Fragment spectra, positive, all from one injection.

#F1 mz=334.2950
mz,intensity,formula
70.066,7,C4H8N+
88.076,5,C4H10NO+
102.092,3,C5H12NO+
113.061,2,C6H9O2+
132.102,4,C6H14NO2+
146.118,5,C7H16NO2+
228.232,17,C14H30NO+
272.258,35,C16H34NO2+ loss of C2H6O2
273.262,3,
334.295,100,precursor
Annotation?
[M+H]+ of C18H39NO4; probably 2-[2-[decyl-[2-(2-hydroxyethoxy)ethyl]amino]ethoxy]ethanol, CCCCCCCCCCN(CCOCCO)CCOCCO or a near isomer. Likely class: Organonitrogen compounds. Estimated probability 0.71. Elutes at 116 s.
Possible structures for C18H39NO4 [M+H]+ (probability): 2-[2-[decyl-[2-(2-hydroxyethoxy)ethyl]amino]ethoxy]ethanol, CCCCCCCCCCN(CCOCCO)CCOCCO: 71% | none of these: 29%

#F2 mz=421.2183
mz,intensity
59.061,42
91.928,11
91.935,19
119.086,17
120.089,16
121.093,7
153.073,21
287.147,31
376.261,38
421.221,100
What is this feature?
Reads as metal adduct ion. Estimated probability 0.52. Elutes at 125 s.

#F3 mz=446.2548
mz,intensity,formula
59.061,22,
69.034,6,C4H5O+
107.086,11,C8H11+
119.086,100,C9H11+
120.089,5,
129.055,3,
135.081,30,C9H11O+
149.023,19,C8H5O3+
281.139,6,C15H21O5+
415.212,14,C24H31O6+ loss of CH5N
Best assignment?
C25H36NO6+; most likely C25H32O6 as [M+NH4]+. No structure assigned. This scan alone may not settle the call. Estimated probability 0.83. Elutes at 124 s.
Possible structures for C25H32O6 [M+NH4]+ (probability): Cc1ccc(C2OC(C(O)CO)C3OC(c4ccc(C)c(C)c4)OC(C)C3O2)cc1C: 12% | Cc1ccc(C2OC3COC(c4ccc(C(C)C)cc4)OC3C(C(O)CO)O2)cc1C: 8% | Cc1ccc(C2OCC3OC(c4ccc(C(C)C)cc4)OC(C(O)CO)C3O2)cc1C: 5% | none of these: 75%

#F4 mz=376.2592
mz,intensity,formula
57.071,13,C4H9+
59.061,4,C2H7N2+
88.113,4,C5H14N+
209.129,7,C11H17N2O2+
218.129,3,C12H16N3O+
275.175,4,C16H23N2O2+
292.203,8,C16H26N3O2+ loss of C5H8O
293.185,6,C16H25N2O3+ loss of C5H9N
302.186,15,C17H24N3O2+ loss of C4H10O
376.260,100,precursor
Annotation?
[M+H]+ of C21H33N3O3, probably CC(C)(C)C(=O)Nc1cc(NC(=O)C(C)(C)C)cc(NC(=O)C(C)(C)C)c1. Likely class: Benzene and substituted derivatives. Estimated probability 0.72. Elutes at 123 s.
Possible structures for C21H33N3O3 [M+H]+ (probability): CC(C)(C)C(=O)Nc1cc(NC(=O)C(C)(C)C)cc(NC(=O)C(C)(C)C)c1: 72% | none of these: 28%

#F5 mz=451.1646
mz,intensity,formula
59.061,23,
83.050,28,C5H7O+
117.010,22,
165.031,27,C5H10O4P+
175.016,42,C6H8O4P+
331.131,59,
377.091,20,C15H23O7P2+ loss of C4H10O
395.102,39,C15H25O8P2+ loss of C4H8
433.154,17,C19H31O7P2+ loss of H2O
451.166,100,precursor
Annotation?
Ion formula probably C19H33O8P2+. Estimated probability 0.61. Elutes at 115 s.

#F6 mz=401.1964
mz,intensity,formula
59.061,26,
69.034,4,
91.932,8,
102.092,4,
105.070,83,C8H9+
119.049,48,C8H7O+
119.086,100,C9H11+
120.089,4,
121.065,7,C8H9O+
265.108,4,
What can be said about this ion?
[M+H]+ of C23H28O6; a weak lead is CCc1ccc(C2OC3COC(c4ccc(C)cc4)OC3C(C(O)CO)O2)cc1 or something close to it. Estimated probability 0.51. Elutes at 124 s.
Possible structures for C23H28O6 [M+H]+ (probability): CCc1ccc(C2OC3COC(c4ccc(C)cc4)OC3C(C(O)CO)O2)cc1: 18% | CCc1ccc(C2OCC3OC(c4ccc(C)cc4)OC(C(O)CO)C3O2)cc1: 13% | Cc1ccc(C2OCC3OC(c4ccc(C)c(C)c4)OC(C(O)CO)C3O2)cc1: 10% | Cc1ccc(C2OC3COC(c4ccc(C)c(C)c4)OC3C(C(O)CO)O2)cc1: 6% | none of these: 53%

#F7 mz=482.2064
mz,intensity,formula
83.050,23,C5H7O+
117.010,23,
175.015,30,C6H8O4P+
181.026,14,C5H10O5P+
331.130,59,
377.091,21,
387.193,22,
433.154,38,C19H31O7P2+ loss of CH7NO
465.180,100,C20H35O8P2+ loss of NH3
466.184,13,
What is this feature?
Ion formula probably C20H38NO8P2+. Estimated probability 0.72. Elutes at 128 s.

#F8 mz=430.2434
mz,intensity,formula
81.071,11,C6H9+
84.081,10,C5H10N+ tetrahydropyridinium (piperidine type)
99.045,11,C5H7O2+
102.092,10,C5H12NO+
115.039,16,C5H7O3+
123.117,27,C9H15+
159.065,32,C7H11O4+
216.123,100,C10H18NO4+
217.126,5,
430.244,77,precursor
What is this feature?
[M+H]+ of C21H35NO8, probably COC(=O)CCC(=O)OCCN1C(C)(C)CC(OC(=O)CCC(=O)OC)CC1(C)C. Likely class: Carboxylic acids and derivatives. Estimated probability 0.78. Elutes at 115 s.
Possible structures for C21H35NO8 [M+H]+ (probability): COC(=O)CCC(=O)OCCN1C(C)(C)CC(OC(=O)CCC(=O)OC)CC1(C)C: 78% | none of these: 22%

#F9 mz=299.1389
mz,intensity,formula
69.034,44,C4H5O+
83.050,14,C5H7O+
85.029,14,C4H5O2+
107.086,35,C8H11+
111.044,12,C6H7O2+
129.055,22,C6H9O3+
135.081,51,C9H11O+
147.065,11,
271.144,14,C16H19N2O2+ loss of CO
299.139,100,precursor
Annotation?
Ion formula probably C17H19N2O3+. This scan alone may not settle the call. Estimated probability 0.66. Elutes at 116 s.

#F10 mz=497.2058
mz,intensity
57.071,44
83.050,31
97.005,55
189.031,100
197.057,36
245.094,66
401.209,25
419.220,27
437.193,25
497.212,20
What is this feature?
Probably not a sample metabolite as such: calcium adduct ion, CaC18H39N3O8S+. Estimated probability 0.51. Elutes at 128 s.

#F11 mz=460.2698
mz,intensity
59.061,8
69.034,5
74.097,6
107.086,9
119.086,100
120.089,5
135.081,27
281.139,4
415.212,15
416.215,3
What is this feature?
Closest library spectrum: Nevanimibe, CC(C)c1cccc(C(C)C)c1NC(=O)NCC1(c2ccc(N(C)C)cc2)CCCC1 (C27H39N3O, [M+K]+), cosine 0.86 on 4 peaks; too weak to name it. Neutral losses: C2H7N to 415.212. Low-mass fragments fit 119.086 C9H11+, 107.086 C8H11+, 74.097 C4H12N+, 59.061 C2H7N2+. Elutes at 119 s.

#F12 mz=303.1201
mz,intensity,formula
59.061,17,
81.070,4,C6H9+
85.029,12,C4H5O2+
88.113,4,
99.045,11,C5H7O2+
113.060,66,C6H9O2+
124.076,4,
170.047,6,
180.102,12,
303.120,100,precursor
Identity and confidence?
Ion formula probably C15H20NaO5+. This ion alone may not settle the call. Estimated probability 0.55. Elutes at 115 s.

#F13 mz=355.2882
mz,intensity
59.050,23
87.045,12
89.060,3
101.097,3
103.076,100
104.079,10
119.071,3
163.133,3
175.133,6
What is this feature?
C17H40NO6+; most likely C17H36O6 as [M+NH4]+. No structure assigned. What was isolated is the M+1 isotope of that ion. Estimated probability 0.82. Elutes at 118 s.

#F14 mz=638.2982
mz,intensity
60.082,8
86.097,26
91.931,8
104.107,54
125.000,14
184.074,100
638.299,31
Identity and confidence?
Low-mass fragments fit 104.107 C5H14NO+, 86.097 C5H12N+, 60.082 C3H10N+. Elutes at 123 s.

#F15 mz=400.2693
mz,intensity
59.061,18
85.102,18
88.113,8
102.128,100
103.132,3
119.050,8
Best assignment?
Formula candidates: C22H34N5O2+ (score 0.10, explains 94%). Low-mass fragments fit 102.128 C6H16N+, 88.113 C5H14N+, 85.102 C6H13+, 59.061 C2H7N2+. Elutes at 115 s.

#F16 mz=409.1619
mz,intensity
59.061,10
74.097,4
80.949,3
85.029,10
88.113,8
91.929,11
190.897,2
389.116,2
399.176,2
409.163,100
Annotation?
Ion formula probably C22H26NaO6+. This ion alone may not settle the call. Elutes at 120 s.

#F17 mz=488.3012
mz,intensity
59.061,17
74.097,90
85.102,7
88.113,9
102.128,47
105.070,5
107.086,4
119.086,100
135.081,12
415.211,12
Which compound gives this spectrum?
Formula candidates: C28H42NO6+ (score 0.60, explains 84%). Assuming C28H42NO6+: main product ions: 415.211 C24H31O6+, 135.081 C9H11O+, 119.086 C9H11+, 107.086 C8H11+, 105.070 C8H9+, 102.128 C6H16N+, 88.113 C5H14N+, 85.102 C6H13+, 74.097 C4H12N+. Elutes at 119 s.

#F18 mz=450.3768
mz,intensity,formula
50.043,4,
70.066,11,C4H8N+
86.097,3,C5H12N+
114.092,3,C6H12NO+
176.128,3,C8H18NO3+
300.290,18,C18H38NO2+
344.316,45,C20H42NO3+
345.319,5,
388.342,6,C22H46NO4+ loss of C2H6O2
450.379,100,precursor
Best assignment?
[M+H]+ of C24H51NO6; a weak lead is CCCCCCCCCCCCN(CCOCCOCCO)CCOCCOCCO or something close to it. Estimated probability 0.52. Elutes at 130 s.
Possible structures for C24H51NO6 [M+H]+ (probability): CCCCCCCCCCCCN(CCOCCOCCO)CCOCCOCCO: 40% | CCCCCCCCCCCCN(CCOCCO)CCOCCOCCOCCO (in silico): 4% | none of these: 56%

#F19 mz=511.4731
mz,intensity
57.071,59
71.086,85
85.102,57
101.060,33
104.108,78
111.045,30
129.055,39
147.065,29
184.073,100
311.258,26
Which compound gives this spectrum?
Low-mass fragments fit 104.108 C5H14NO+, 85.102 C6H13+, 71.086 C5H11+, 57.071 C4H9+. Elutes at 120 s.

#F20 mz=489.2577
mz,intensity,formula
59.061,100,C2H7N2+
60.065,2,
74.097,5,C4H12N+
85.102,7,C6H13+
88.113,32,C5H14N+
102.128,55,C6H16N+
103.132,5,
105.070,5,C8H9+
115.040,5,C5H7O3+
119.086,25,C9H11+
What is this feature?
Ion formula probably C26H37N2O7+. This ion alone may not settle the call. Estimated probability 0.65. Elutes at 117 s.

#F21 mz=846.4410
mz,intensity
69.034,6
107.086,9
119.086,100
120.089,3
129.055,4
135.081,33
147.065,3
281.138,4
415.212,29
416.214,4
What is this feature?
Low-mass fragments fit 119.086 C9H11+, 107.086 C8H11+. Elutes at 129 s.

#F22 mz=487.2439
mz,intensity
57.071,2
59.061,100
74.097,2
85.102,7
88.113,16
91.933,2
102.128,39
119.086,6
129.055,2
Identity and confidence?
Formula candidates: C26H35N2O7+ (score 0.19, explains 90%). Low-mass fragments fit 119.086 C9H11+, 102.128 C6H16N+, 88.113 C5H14N+, 85.102 C6H13+, 59.061 C2H7N2+. Elutes at 118 s.

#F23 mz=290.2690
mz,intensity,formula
57.071,2,C4H9+
70.066,6,C4H8N+
88.076,17,C4H10NO+
102.092,9,C5H12NO+
170.096,1,
228.232,45,C14H30NO+ loss of C2H6O2
229.236,4,
230.118,1,
272.258,3,C16H34NO2+ loss of H2O
290.269,100,precursor
Best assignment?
[M+H]+ of C16H35NO3; probably 2-[decyl-[2-(2-hydroxyethoxy)ethyl]amino]ethanol, CCCCCCCCCCN(CCO)CCOCCO or a near isomer. Estimated probability 0.72. Elutes at 117 s.
Possible structures for C16H35NO3 [M+H]+ (probability): 2-[decyl-[2-(2-hydroxyethoxy)ethyl]amino]ethanol, CCCCCCCCCCN(CCO)CCOCCO: 72% | none of these: 28%

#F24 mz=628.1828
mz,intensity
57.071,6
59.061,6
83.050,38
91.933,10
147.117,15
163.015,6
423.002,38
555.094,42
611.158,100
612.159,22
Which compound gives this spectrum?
Formula candidates: C22H34N3O18+ (score 0.50, explains 90%). Assuming C22H34N3O18+: peaks explained: 611.158 C22H31N2O18+, 555.094 C18H23N2O18+, 423.002 C8H11N2O18+, 147.117 C11H15+, 83.050 C5H7O+, 59.061 C2H7N2+, 57.071 C4H9+. Neutral losses: NH3 to 611.158. Elutes at 124 s.

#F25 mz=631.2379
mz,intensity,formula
59.061,50,C2H7N2+
91.931,15,
113.035,33,C4H5N2O2+
141.066,34,C6H9N2O2+
218.154,80,
255.113,12,C15H15N2O2+
299.139,100,C17H19N2O3+
300.143,11,
301.118,26,C16H17N2O4+
631.242,12,precursor
Annotation?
Ion formula probably C33H35N4O9+. This scan alone may not settle the call. Estimated probability 0.84. Elutes at 122 s.

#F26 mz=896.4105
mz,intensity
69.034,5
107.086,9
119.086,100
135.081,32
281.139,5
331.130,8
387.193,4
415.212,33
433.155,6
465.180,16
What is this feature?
Low-mass fragments fit 119.086 C9H11+, 107.086 C8H11+. Elutes at 128 s.

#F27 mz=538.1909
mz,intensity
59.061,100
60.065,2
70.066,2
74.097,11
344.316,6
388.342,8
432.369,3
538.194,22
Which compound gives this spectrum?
Low-mass fragments fit 74.097 C4H12N+, 59.061 C2H7N2+. Elutes at 130 s.

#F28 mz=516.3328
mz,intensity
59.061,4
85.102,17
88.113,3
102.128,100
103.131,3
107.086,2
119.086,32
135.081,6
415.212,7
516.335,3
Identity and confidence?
Formula candidates: C30H46NO6+ (score 0.70, explains 86%). Assuming C30H46NO6+: main product ions: 415.212 C24H31O6+, 135.081 C9H11O+, 119.086 C9H11+, 102.128 C6H16N+, 85.102 C6H13+. Elutes at 119 s.

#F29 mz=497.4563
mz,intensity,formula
57.071,53,C4H9+
71.086,66,C5H11+
85.102,47,C6H13+
101.060,29,C5H9O2+
111.045,22,C6H7O2+
129.055,36,C6H9O3+
147.065,31,C6H11O4+
297.243,16,C18H33O3+
437.194,100,
438.196,27,
What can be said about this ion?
Ion formula probably C31H61O4+. Likely class: Fatty Acyls. Estimated probability 0.80. Elutes at 124 s.

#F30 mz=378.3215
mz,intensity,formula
59.061,14,
70.066,11,C4H8N+
88.113,8,C5H14N+
129.019,16,
146.118,5,C7H16NO2+
185.081,9,
259.154,5,
272.258,40,C16H34NO2+
316.285,15,C18H38NO3+ loss of C2H6O2
378.321,100,precursor
Identity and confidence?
[M+H]+ of C20H43NO5; probably CCCCCCCCCCN(CCOCCO)CCOCCOCCO or a near isomer. Likely class: Organonitrogen compounds. Estimated probability 0.74. Elutes at 118 s.
Possible structures for C20H43NO5 [M+H]+ (probability): CCCCCCCCCCN(CCOCCO)CCOCCOCCO: 74% | none of these: 26%

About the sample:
Species: Homo sapiens
Instrument: Q-Exactive
Preparation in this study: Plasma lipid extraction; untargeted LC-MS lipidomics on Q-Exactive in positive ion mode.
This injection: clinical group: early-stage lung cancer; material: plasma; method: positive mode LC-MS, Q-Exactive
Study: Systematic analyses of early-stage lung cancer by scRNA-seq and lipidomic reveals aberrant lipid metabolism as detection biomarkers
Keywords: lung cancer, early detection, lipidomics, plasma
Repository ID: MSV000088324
